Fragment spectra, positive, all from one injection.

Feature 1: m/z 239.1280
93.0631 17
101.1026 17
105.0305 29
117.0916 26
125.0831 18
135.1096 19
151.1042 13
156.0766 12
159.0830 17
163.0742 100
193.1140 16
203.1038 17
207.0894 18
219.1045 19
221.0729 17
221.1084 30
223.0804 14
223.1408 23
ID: Ion formula C13H19O4+; adduct and structure open. A better scan would help confirm this. Some main peaks are unassigned, so the spectrum may be mixed. RT = 3.0 min

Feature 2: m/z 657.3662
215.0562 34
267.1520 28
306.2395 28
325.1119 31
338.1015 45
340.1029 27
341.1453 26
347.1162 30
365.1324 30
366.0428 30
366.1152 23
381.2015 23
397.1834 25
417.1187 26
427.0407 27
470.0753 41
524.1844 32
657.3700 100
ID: Ion formula probably C28H58NaO15+. This ion alone may not settle the call. RT = 3.0 min

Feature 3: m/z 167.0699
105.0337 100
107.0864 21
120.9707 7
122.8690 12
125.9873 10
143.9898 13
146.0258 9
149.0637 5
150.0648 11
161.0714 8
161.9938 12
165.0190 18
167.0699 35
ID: Ion C9H11O3+, likely [M+H]+ of C9H10O3; structure open. RT = 3.0 min.
Chance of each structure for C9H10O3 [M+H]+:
  2-Hydroxyethyl benzoate, O=C(OCCO)c1ccccc1: 0.35
  spiro[1,3-dioxolane-2,5'-bicyclo[4.1.0]hept-3-ene]-2'-one, O=C1C=CC2(OCCO2)C2CC12: 0.05
  1-[5-(methoxymethyl)furan-2-yl]prop-2-yn-1-ol, C#CC(O)c1ccc(COC)o1: 0.05
  not listed: 0.55
Peak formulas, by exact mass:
  105.0337: C7H5O+ loss of C2H6O2
  167.0699: precursor

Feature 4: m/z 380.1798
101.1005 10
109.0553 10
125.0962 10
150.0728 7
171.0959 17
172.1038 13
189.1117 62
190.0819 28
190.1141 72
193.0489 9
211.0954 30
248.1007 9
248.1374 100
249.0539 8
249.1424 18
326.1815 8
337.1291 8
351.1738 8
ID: Tentatively CCCCCC(=O)Cc1cnc2ccn(C3OC(CO)C(O)C3O)c(=O)n12 (C18H25N3O6, [M+H]+). A better scan would help confirm this. RT = 3.1 min.
Chance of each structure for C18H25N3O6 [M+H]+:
  CCCCCC(=O)Cc1cnc2ccn(C3OC(CO)C(O)C3O)c(=O)n12: 0.56
  not listed: 0.44
Peak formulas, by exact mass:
  125.0962: C8H13O+
  189.1117: C9H17O4+
  190.0819: C6H12N3O4+
  193.0489: C10H9O4+
  211.0954: C11H15O4+

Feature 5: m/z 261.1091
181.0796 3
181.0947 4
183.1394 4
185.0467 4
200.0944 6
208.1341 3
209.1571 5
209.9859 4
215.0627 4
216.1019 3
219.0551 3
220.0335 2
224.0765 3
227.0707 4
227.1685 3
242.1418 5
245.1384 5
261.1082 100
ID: Ion formula probably C13H18NaO4+. This ion alone may not settle the call. RT = 3.1 min

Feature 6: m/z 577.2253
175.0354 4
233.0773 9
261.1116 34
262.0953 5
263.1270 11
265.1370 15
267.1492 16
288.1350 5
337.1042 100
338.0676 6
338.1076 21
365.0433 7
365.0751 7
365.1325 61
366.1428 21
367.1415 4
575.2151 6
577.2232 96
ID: Tentatively Ssioriside, COc1cc(CC(CO)C(COC2OCC(O)C(O)C2O)Cc2cc(OC)c(O)c(OC)c2)cc(OC)c1O or a related isomer (C27H38O12, [M+Na]+). Likely class: Lignan glycosides. This ion alone may not settle the call. RT = 3.0 min.
Peak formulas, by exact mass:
  175.0354: C8H8NaO3+
  233.0773: C11H14NaO4+
  337.1042: C18H18NaO5+
  365.0751: C13H17O12+
  365.1325: C20H22NaO5+
  367.1415: C18H23O8+
  577.2232: precursor

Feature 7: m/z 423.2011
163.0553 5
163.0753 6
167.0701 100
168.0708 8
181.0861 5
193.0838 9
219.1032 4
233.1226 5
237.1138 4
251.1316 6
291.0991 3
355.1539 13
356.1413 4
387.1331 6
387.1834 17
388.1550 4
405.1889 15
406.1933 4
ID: Tentatively 5,5'-Dimethoxysecoisolariciresinol, COc1cc(CC(CO)C(CO)Cc2cc(OC)c(O)c(OC)c2)cc(OC)c1O (C22H30O8, [M+H]+). Likely class: Dibenzylbutane lignans. RT = 3.0 min.
Chance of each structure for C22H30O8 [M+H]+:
  5,5'-Dimethoxysecoisolariciresinol, COc1cc(CC(CO)C(CO)Cc2cc(OC)c(O)c(OC)c2)cc(OC)c1O: 0.55
  not listed: 0.45
Peak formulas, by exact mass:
  163.0553: C13H7+
  163.0753: C10H11O2+
  167.0701: C9H11O3+
  181.0861: C10H13O3+
  355.1539: C21H23O5+ loss of CH8O3
  387.1834: C22H27O6+ loss of 2 H2O
  405.1889: C22H29O7+ loss of H2O

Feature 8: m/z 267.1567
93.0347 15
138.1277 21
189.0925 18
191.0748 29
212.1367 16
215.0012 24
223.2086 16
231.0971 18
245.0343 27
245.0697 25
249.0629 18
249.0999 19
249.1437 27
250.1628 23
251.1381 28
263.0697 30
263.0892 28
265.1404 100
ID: No confident formula. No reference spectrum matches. RT = 3.1 min

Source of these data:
Organism or sample type: Homo sapiens
Instrument: maXis
Run details: extract: 80% methanol; treatment: decomposition of donor body outdoors; clinical group: deceased; material: skin swab; method: reverse phase C18, positive ESI, maXis II
Project: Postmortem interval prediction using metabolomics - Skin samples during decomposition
